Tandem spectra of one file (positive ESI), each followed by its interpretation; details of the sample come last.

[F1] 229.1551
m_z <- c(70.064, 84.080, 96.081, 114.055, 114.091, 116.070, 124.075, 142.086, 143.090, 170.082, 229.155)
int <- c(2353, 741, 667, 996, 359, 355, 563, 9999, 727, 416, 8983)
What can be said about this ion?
[M]+ of C11H21N2O3; best candidate, uncertain: Tmap, CC(C(=O)N1CCCC1C(=O)[O-])[N+](C)(C)C. Retention 0.3 min.
Assigned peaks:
- m/z 229.155 C11H21N2O3+ (precursor)
- m/z 170.082 C8H12NO3+ (loss of C3H9N)
- m/z 142.086 C7H12NO2+ (loss of C4H9NO)
- m/z 124.075 C7H10NO+
- m/z 114.055 C5H8NO2+
- m/z 96.081 C6H10N+
- m/z 84.080 C5H10N+
- m/z 70.064 C4H8N+
Chance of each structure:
- Tmap, CC(C(=O)N1CCCC1C(=O)[O-])[N+](C)(C)C as [M]+ 0.67
- C[N+](C)(C)CCC(=O)N1CCCC1C(=O)O as [M]+ (in silico) 0.03
- not listed 0.30

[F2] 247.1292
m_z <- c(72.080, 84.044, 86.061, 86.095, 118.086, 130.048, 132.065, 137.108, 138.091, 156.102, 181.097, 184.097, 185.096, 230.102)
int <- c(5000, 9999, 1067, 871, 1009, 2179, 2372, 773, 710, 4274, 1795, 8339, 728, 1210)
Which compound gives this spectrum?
[M+H]+ of C10H18N2O5; best candidate, uncertain: gamma-glutamylvaline, CC(C)C(NC(=O)CCC(N)C(=O)O)C(=O)O. Class: Carboxylic acids and derivatives. Retention 0.5 min.
Assigned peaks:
- m/z 230.102 C10H16NO5+ (loss of NH3)
- m/z 184.097 C9H14NO3+ (loss of CH5NO2)
- m/z 181.097 C9H13N2O2+ (loss of CH6O3)
- m/z 156.102 C8H14NO2+ (loss of C2H5NO3)
- m/z 138.091 C8H12NO+
- m/z 137.108 C8H13N2+
- m/z 132.065 C5H10NO3+
- m/z 118.086 C5H12NO2+
- m/z 86.095 C5H12N+
- m/z 86.061 C4H8NO+
- m/z 84.044 C4H6NO+
- m/z 72.080 C4H10N+
Chance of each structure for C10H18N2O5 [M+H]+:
- gamma-glutamylvaline, CC(C)C(NC(=O)CCC(N)C(=O)O)C(=O)O 0.53
- 2-amino-5-[[(1S)-1-carboxybutyl]amino]-5-oxopentanoic acid, CCCC(NC(=O)CCC(N)C(=O)O)C(=O)O 0.04
- H-glu-val-oh, CC(C)C(NC(=O)C(N)CCC(=O)O)C(=O)O 0.03
- not listed 0.40

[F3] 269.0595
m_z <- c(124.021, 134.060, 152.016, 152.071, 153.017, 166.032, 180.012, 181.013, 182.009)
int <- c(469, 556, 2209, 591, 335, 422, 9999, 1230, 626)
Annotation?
C11H13N2O4S+; most likely C11H12N2O4S as [M+H]+. No structure assigned. Retention 0.5 min.
Assigned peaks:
- m/z 180.012 C8H6NO2S+ (loss of C3H7NO2)
- m/z 166.032 C8H8NOS+
- m/z 152.071 C8H10NO2+
- m/z 152.016 C7H6NOS+
- m/z 134.060 C8H8NO+
- m/z 124.021 C6H6NS+

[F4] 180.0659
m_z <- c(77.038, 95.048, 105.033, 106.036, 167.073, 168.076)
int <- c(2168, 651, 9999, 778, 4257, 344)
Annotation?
The ion is C9H10NO3+. This scan alone may not settle the call. Retention 1.6 min.
Assigned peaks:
- m/z 105.033 C7H5O+ (loss of C2H5NO2)
- m/z 95.048 C6H7O+ (loss of C3H3NO2)
- m/z 77.038 C6H5+

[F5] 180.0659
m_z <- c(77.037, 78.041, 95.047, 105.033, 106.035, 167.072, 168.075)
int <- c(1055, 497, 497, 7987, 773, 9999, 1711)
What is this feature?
The ion is C9H10NO3+. Some main peaks are unassigned, so the spectrum may be mixed. Retention 1.8 min.

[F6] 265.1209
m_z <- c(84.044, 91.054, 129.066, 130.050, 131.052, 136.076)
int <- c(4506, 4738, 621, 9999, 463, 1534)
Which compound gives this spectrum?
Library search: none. Formula: undetermined. Small ions: 130.050 C5H8NO3+, 129.066 C5H9N2O2+, 91.054 C7H7+, 84.044 C4H6NO+. Retention 1.9 min.

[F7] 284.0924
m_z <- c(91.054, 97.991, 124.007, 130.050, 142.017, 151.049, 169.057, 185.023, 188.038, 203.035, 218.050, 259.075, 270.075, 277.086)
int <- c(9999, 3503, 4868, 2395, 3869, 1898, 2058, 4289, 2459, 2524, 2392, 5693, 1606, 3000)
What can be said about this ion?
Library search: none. Formula: undetermined. Small ions: 130.050 C5H8NO3+, 91.054 C7H7+. Retention 2.0 min.

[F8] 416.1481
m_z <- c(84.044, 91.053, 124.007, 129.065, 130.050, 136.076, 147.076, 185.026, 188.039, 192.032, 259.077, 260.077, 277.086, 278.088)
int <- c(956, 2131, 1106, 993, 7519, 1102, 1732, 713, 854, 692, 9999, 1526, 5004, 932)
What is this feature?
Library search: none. Formula: undetermined. Small ions: 147.076 C5H11N2O3+, 136.076 C8H10NO+, 130.050 C5H8NO3+, 129.065 C5H9N2O2+, 84.044 C4H6NO+. Retention 2.0 min.

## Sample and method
Organism: Homo sapiens
Mass spectrometer: maXis
Material: urine
Method: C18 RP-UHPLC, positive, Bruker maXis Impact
Clinical group: pregnant
Treatment: after probiotic supplement
Project: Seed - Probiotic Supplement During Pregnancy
